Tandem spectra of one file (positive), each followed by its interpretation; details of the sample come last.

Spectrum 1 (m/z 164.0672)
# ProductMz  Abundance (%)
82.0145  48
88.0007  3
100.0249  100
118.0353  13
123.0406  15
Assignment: Reads as magnesium adduct ion (MgC6H10N3O+). Confidence 0.56. Retention time: 14.0 min.

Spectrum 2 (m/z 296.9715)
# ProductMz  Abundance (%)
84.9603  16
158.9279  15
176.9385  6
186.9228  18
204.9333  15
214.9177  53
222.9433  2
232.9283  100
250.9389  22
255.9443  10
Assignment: Reads as inorganic or metal-containing ion. Confidence 0.80. Retention time: 14.0 min.

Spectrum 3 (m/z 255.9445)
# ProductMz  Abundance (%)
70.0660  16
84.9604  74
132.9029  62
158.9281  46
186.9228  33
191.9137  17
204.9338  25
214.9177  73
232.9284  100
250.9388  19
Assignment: Reads as inorganic or metal-containing ion. Confidence 0.65. Retention time: 14.0 min.

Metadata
Sample origin: Bacteroides vulgatus
Mass spectrometer: Q Exactive
Strain: ATCC 8482
Extract: methanol-water 1:1
Treatment: no chemical mixture (control)
Method: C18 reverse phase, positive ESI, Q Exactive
Time: 18 h
Data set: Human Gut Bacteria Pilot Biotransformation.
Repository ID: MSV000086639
